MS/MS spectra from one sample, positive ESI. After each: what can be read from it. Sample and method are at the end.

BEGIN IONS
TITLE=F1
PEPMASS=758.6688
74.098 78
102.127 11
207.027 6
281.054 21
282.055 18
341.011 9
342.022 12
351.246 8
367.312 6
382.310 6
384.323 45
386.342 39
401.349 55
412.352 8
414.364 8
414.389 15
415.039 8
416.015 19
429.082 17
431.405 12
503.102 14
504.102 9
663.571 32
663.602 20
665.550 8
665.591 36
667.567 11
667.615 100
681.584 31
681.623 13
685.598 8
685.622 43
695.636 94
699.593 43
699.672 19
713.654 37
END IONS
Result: Neutral losses: CH3NO to 713.654. Small ions: 102.127 C6H16N+. It comes off at 13.9 min.

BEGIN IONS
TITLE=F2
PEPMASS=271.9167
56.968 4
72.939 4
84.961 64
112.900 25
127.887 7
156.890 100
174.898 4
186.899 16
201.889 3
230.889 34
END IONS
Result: Likely inorganic or metal-containing ion. Confidence 0.80. It comes off at 14.3 min.

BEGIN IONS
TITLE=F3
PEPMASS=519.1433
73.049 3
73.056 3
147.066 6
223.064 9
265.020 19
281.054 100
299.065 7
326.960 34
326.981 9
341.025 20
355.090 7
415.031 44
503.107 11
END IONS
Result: Likely siloxane background ion. Confidence 0.95. It comes off at 15.2 min.

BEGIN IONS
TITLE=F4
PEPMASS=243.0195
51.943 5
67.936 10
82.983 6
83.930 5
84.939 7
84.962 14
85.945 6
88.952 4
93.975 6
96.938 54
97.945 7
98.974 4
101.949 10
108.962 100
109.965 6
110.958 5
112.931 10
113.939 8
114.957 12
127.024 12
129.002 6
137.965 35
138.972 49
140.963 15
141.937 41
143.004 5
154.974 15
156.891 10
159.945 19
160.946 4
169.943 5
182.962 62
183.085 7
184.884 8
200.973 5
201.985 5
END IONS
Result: Ranked ion formulas (unconfirmed): C6H12ClN2O4S+ 0.10. It comes off at 14.1 min.

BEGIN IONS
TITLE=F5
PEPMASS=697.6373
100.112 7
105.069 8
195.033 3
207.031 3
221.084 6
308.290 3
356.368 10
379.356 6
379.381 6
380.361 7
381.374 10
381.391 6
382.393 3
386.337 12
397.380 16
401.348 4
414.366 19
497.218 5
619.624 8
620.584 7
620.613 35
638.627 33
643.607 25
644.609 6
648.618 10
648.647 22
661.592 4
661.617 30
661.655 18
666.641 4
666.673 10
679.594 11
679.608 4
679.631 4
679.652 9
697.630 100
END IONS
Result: Neutral losses: H2O to 679.631, 2 H2O to 661.617, 3 H2O to 643.607. Small ions: 100.112 C6H14N+. It comes off at 13.9 min.

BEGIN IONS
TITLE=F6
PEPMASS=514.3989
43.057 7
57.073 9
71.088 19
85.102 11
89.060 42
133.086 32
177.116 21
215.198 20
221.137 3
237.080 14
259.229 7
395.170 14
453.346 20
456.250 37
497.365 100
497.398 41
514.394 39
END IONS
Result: Small ions: 89.060 C4H9O2+, 85.102 C6H13+. Often a marker: 89.060 (polyethylene glycol unit); isomers are possible. It comes off at 13.8 min.

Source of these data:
Source given for the study: unidentified soil organisms
Mass spectrometer: TripleTOF 5600
Study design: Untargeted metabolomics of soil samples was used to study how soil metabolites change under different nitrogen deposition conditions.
Run details: material: soil; method: positive mode, TripleTOF 5600
Title: Nitrogen deposition soil samples
Keywords: untargeted soil metabolomics
